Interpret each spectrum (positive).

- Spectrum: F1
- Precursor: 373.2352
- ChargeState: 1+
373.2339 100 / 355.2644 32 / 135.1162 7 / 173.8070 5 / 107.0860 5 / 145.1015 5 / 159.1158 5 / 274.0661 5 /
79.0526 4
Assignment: Ion formula probably C21H34NaO4+. A better scan would help confirm this. Elutes at 4.1 min.

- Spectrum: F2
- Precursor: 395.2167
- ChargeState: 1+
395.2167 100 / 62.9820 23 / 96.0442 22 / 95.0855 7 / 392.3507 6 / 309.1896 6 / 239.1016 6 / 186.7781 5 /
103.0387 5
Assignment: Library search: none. No confident formula. Low-mass fragments fit 103.0387 C4H7O3+, 96.0442 C5H6NO+, 95.0855 C7H11+. Elutes at 5.1 min.

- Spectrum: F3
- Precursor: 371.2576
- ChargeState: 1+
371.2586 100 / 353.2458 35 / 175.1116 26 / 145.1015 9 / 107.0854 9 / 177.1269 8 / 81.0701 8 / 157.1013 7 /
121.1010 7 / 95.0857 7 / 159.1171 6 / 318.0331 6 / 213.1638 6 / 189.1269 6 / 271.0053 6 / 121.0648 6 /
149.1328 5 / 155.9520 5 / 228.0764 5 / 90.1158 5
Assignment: The ion is C24H35O3+. Class: Steroids and steroid derivatives. Elutes at 4.9 min.
Ranked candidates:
3,6-Diketocholanic acid, CC(CCC(=O)O)C1CCC2C3CC(=O)C4CC(=O)CCC4(C)C3CCC12C as [M+H-H2O]+ (0.07)
CC(CCC(=O)O)C1CCC2C3C=CC4=CC5CC(O5)C4(C)C3CCC12C as [M+H]+ (0.04)
not listed (0.89)

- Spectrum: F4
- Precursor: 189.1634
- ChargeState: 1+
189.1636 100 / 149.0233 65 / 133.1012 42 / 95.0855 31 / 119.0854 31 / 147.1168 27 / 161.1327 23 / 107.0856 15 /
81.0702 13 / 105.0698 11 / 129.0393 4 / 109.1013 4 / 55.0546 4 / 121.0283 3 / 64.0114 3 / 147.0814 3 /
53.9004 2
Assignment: Assigned ions: 133.1012 C10H13+, 119.0854 C9H11+, 95.0855 C7H11+. The ion is C14H21+. Elutes at 5.0 min.
Ranked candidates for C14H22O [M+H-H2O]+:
C=C(C)C1CCC2(C)CCC(O)C=C2C1 (0.09)
CC1(O)CCC2C=CCC3C(C21)C3(C)C (in silico) (0.03)
CC1=CC2(C=CC(C)O2)C(C(C)C)CC1 (0.03)
not listed (0.85)

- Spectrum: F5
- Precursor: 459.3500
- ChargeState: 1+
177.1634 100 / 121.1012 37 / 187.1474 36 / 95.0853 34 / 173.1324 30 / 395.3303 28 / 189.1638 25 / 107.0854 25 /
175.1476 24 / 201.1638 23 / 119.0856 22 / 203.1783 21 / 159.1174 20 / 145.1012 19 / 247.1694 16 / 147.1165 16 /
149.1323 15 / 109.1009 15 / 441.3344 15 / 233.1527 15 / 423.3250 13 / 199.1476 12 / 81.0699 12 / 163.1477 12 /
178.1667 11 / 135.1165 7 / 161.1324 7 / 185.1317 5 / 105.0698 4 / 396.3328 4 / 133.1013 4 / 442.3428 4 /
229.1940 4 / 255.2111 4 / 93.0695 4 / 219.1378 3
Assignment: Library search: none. Ranked ion formulas (unconfirmed): C26H51O4S+, score 0.26. Low-mass fragments fit 173.1324 C13H17+, 121.1012 C9H13+, 95.0853 C7H11+. Elutes at 5.8 min.

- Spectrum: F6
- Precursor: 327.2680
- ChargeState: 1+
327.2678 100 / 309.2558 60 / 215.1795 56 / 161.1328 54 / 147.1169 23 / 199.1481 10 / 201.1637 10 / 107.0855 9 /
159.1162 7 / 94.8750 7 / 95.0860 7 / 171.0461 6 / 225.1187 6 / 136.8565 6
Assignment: The ion is C23H35O+. Elutes at 5.5 min.
Ranked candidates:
C=C1C=CCC23CCC4C(CCC5CC(O)CCC54C)C2CCC13 as [M+H]+ (0.17)
C#CC(C)C1CCC2C3CC=C4CC(O)CCC4(C)C3CCC12C as [M+H]+ (0.09)
CC1CC(O)CC2CCC3=C4CCC5CCCCC5C4=CCC3C12 as [M+H]+ (0.05)
C=C=CC(O)C1CCC2C3CCC4CC(O)CCC4(C)C3CCC12C as [M+H-H2O]+ (0.04)
not listed (0.65)

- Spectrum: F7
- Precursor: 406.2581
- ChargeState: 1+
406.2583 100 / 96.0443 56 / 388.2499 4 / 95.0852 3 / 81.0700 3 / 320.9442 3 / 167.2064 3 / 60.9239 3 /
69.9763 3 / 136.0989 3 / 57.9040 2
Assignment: Ion formula probably C23H36NO5+. A better scan would help confirm this. Elutes at 4.7 min.
Ranked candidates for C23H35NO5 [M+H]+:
CCON=C(C)C1CCC2(O)C3=CC(=O)C4CC(O)C(O)CC4(C)C3CCC12C (0.28)
not listed (0.72)

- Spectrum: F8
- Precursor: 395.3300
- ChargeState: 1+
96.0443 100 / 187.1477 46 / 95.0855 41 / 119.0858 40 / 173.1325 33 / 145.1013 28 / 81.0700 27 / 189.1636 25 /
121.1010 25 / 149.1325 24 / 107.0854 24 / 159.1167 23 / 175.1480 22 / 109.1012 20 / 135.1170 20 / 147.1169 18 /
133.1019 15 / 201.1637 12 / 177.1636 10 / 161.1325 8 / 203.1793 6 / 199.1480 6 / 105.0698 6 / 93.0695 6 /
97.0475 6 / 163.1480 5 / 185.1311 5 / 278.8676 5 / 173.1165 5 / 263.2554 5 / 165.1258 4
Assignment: Ion formula probably C28H43O+. Another ion of the same compound would help confirm this. Elutes at 5.8 min.

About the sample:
Organism or sample type: Rattus
Acquired on: Q Exactive
Preparation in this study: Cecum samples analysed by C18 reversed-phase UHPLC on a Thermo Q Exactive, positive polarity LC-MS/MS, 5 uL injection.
Material: cecum
Method: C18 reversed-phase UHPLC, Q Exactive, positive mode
Dataset: SEED - Rat Cecum
